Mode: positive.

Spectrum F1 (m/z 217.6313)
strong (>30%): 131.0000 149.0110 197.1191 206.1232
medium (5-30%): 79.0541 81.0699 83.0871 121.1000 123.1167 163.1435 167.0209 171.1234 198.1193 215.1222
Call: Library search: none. Formula: undetermined. It comes off at 9.2 min.

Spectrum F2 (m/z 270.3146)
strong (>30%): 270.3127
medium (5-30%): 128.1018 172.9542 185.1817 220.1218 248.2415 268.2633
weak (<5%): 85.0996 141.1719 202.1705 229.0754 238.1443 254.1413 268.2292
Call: Ion formula probably C18H40N+. It comes off at 9.0 min.

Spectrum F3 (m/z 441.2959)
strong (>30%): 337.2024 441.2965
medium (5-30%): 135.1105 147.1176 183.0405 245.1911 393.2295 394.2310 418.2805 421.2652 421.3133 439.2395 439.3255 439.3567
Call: Ion formula probably C21H46O7P+. This scan alone may not settle the call. It comes off at 9.2 min.

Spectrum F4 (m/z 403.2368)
strong (>30%): 403.2365 [C26H31N2O2+ precursor]
medium (5-30%): 174.0895 [C11H12NO+] 188.1054 [C12H14NO+] 202.1226 [C13H16NO+] 228.1360 [C15H18NO+] 347.1726 [C22H23N2O2+] 373.1920 [C24H25N2O2+] 388.2127 401.2640
weak (<5%): 173.0841 213.1140 216.1361 [C14H18NO+] 345.1581 [C22H21N2O2+] 374.1900
Call: Ion formula probably C26H31N2O2+. This scan alone may not settle the call. It comes off at 9.2 min.

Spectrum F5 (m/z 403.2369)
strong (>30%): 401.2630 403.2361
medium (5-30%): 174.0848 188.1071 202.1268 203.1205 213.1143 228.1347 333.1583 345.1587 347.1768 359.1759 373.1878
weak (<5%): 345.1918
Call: Ion formula probably C26H31N2O2+. This scan alone may not settle the call. It comes off at 9.2 min.

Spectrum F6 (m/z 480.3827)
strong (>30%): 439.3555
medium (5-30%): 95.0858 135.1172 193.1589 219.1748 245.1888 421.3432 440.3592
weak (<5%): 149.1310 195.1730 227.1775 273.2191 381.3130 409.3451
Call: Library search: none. Tentative formulas, best first: C32H50NO2+ (97% of fragment height). Assuming C32H50NO2+: fragment formulas: 439.3555 C30H47O2+, 421.3432 C30H45O+, 409.3451 C29H45O+, 381.3130 C27H41O+, 273.2191 C19H29O+, 245.1888 C17H25O+, 227.1775 C17H23+, 219.1748 C15H23O+, 195.1730 C13H23O+, 193.1589 C13H21O+, 149.1310 C11H17+, 135.1172 C10H15+, 95.0858 C7H11+. It comes off at 8.9 min.

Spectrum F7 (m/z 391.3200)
strong (>30%): 123.0441 [C7H7O2+] 163.0740 [C10H11O2+] 373.3059 [C25H41O2+] 391.3183 [C25H43O3+ precursor]
medium (5-30%): 124.0495 125.0002 149.0596 [C9H9O2+] 179.0960 192.0954 242.0287 370.7144 374.2591 374.3073 389.2323
Call: Ion C25H43O3+, likely [M+H]+ of C25H42O3; structure open. It comes off at 9.2 min.

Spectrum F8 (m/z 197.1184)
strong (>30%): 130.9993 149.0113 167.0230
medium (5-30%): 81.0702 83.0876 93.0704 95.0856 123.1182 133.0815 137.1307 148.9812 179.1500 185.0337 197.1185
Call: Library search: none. Formula: undetermined. Fragments with one fitting formula: 95.0856 C7H11+, 93.0704 C7H9+, 81.0702 C6H9+. It comes off at 9.1 min.

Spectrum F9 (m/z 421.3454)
strong (>30%): 421.3447 [C30H45O+ precursor]
medium (5-30%): 109.0998 [C8H13+] 119.0839 [C9H11+] 121.1013 [C9H13+] 135.1141 149.1302 [C11H17+] 187.1467 [C14H19+] 189.1621 [C14H21+] 199.1453 [C15H19+] 201.1645 [C15H21+] 203.1800 [C15H23+] 205.1567 [C14H21O+] 219.1714 [C15H23O+] 229.1885
Call: Ion formula probably C30H45O+. It comes off at 8.9 min.

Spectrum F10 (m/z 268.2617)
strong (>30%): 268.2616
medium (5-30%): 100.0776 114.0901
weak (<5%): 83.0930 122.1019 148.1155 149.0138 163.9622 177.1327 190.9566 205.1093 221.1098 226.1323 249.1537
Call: Ion formula probably C17H34NO+. This scan alone may not settle the call. It comes off at 9.1 min.

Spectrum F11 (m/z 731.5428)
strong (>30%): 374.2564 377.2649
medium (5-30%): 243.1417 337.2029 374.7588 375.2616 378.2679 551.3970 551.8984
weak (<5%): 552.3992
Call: Ion formula probably C42H76NaO8+. This scan alone may not settle the call. It comes off at 9.1 min.

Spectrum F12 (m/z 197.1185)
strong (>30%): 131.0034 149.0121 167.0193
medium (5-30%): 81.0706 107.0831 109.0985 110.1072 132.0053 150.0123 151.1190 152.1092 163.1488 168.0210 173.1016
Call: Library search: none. Formula: undetermined. Fragments with one fitting formula: 81.0706 C6H9+. It comes off at 9.2 min.

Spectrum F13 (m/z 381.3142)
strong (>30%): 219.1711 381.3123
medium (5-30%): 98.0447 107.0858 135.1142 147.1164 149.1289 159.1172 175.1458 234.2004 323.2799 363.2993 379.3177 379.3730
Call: Ion formula probably C27H41O+. It comes off at 9.0 min.

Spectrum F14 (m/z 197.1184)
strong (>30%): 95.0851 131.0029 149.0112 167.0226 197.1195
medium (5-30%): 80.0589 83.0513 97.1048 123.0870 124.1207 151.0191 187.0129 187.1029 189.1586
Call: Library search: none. Formula: undetermined. Fragments with one fitting formula: 95.0851 C7H11+. It comes off at 9.2 min.

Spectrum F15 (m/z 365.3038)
strong (>30%): 123.0439 [C7H7O2+] 347.2921 [C23H39O2+] 365.3022 [C23H41O3+ precursor]
medium (5-30%): 79.0549 [C6H7+] 123.0198 124.0484 137.0598 [C8H9O2+] 239.0875 307.1539 309.2821 319.2211 348.2908 363.2514 363.2912
Call: Ion C23H41O3+, likely [M+H]+ of C23H40O3; structure open. It comes off at 8.9 min.

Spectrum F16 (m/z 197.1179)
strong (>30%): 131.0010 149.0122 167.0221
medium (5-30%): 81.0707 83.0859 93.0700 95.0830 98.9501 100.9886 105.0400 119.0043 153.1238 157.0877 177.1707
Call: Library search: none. Formula: undetermined. Fragments with one fitting formula: 93.0700 C7H9+, 83.0859 C6H11+, 81.0707 C6H9+. It comes off at 9.1 min.

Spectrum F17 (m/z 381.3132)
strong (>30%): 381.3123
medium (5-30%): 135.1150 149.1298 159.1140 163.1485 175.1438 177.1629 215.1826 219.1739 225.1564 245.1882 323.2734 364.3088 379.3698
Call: Ion formula probably C27H41O+. This scan alone may not settle the call. It comes off at 9.0 min.

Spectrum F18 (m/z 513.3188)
strong (>30%): 341.3036 [C21H41O3+]
medium (5-30%): 342.3060 477.2975 [C24H46O7P+] 495.3057 [C24H48O8P+] 510.3299
weak (<5%): 173.0176 247.0549 479.8500
Call: Likely the lipid LPG 18:0 (C24H49O9P, [M+H]+). It comes off at 9.1 min.

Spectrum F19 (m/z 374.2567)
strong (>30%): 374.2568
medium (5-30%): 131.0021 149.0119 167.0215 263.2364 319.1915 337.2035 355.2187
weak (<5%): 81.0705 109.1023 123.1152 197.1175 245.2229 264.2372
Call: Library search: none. Formula: undetermined. Fragments with one fitting formula: 81.0705 C6H9+. It comes off at 9.2 min.

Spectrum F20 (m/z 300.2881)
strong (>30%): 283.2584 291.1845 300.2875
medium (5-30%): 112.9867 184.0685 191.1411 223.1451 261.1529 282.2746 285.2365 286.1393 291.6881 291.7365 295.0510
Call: Ion formula probably C18H38NO2+. It comes off at 9.1 min.

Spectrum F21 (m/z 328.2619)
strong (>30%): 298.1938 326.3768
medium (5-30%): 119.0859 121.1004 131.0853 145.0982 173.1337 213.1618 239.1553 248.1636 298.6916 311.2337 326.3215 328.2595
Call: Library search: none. Formula: undetermined. Fragments with one fitting formula: 131.0853 C10H11+, 119.0859 C9H11+. It comes off at 9.0 min.

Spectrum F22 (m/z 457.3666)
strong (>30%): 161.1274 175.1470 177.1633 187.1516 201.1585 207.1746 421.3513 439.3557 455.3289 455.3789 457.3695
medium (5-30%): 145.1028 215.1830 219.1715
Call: The ion is C30H49O3+. It comes off at 9.0 min.

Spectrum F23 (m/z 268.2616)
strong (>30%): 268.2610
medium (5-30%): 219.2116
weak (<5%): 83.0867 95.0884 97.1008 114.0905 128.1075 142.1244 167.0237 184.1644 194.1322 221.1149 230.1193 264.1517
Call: Ion formula probably C17H34NO+. It comes off at 9.0 min.

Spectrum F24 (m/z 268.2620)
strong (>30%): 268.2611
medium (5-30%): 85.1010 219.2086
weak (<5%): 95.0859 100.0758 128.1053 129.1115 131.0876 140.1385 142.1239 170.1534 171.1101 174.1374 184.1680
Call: Ion formula probably C17H34NO+. It comes off at 9.0 min.

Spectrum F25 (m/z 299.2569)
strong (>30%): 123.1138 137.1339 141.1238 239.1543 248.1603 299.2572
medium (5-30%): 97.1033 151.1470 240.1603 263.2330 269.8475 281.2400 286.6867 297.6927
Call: Ion formula probably C18H35O3+. Some main peaks are unassigned, so the spectrum may be mixed. It comes off at 8.9 min.

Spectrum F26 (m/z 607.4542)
strong (>30%): 607.4537 [C36H63O7+ precursor]
medium (5-30%): 165.0898 [C10H13O2+] 337.2336 [C20H33O4+]
weak (<5%): 121.1019 [C9H13+] 166.0944 205.1191 293.2090 [C18H29O3+] 338.2390 339.2325 429.3690 [C29H49O2+] 431.3866 [C29H51O2+] 604.4260 604.4558 605.4186
Call: Ion formula probably C36H63O7+. This scan alone may not settle the call. It comes off at 8.9 min.

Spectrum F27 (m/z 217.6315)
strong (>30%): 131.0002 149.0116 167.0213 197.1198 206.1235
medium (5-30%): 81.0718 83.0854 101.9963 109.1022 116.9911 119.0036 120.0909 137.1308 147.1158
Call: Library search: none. Formula: undetermined. It comes off at 9.2 min.

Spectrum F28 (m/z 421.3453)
strong (>30%): 421.3437 [C30H45O+ precursor]
medium (5-30%): 109.1006 [C8H13+] 135.1169 [C10H15+] 147.1180 159.1166 [C12H15+] 161.1296 173.1337 189.1648 199.1451 [C15H19+] 201.1615 [C15H21+] 203.1779 [C15H23+] 215.1799 [C16H23+] 255.2109 [C19H27+] 269.2276 [C20H29+]
Call: The ion is C30H45O+. It comes off at 8.9 min.

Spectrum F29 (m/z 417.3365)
strong (>30%): 137.0592 [C8H9O2+] 417.3342 [C27H45O3+ precursor]
medium (5-30%): 88.1111 95.0849 [C7H11+] 145.1016 [C11H13+] 147.0859 151.0733 [C9H11O2+] 173.1315 [C13H17+] 189.1693 191.1024 259.1981 271.2060 [C19H27O+] 406.2997 415.2829
Call: Ion formula probably C27H45O3+. It comes off at 9.0 min.
Candidates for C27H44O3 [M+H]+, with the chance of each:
- Secalciferol, C=C1CCC(O)CC1=CC=C1CCCC2(C)C1CCC2C(C)CCC(O)C(C)(C)O: 0.24
- none of these: 0.76

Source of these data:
Species: Mus musculus
Instrument: maXis
Material: feces
Extract: ethanol-water (9:1)
Time: 2 months
Strain: C57Bl/6
Antibiotics: none
Method: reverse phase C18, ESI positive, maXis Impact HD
Treatment: normal chow diet
Dataset: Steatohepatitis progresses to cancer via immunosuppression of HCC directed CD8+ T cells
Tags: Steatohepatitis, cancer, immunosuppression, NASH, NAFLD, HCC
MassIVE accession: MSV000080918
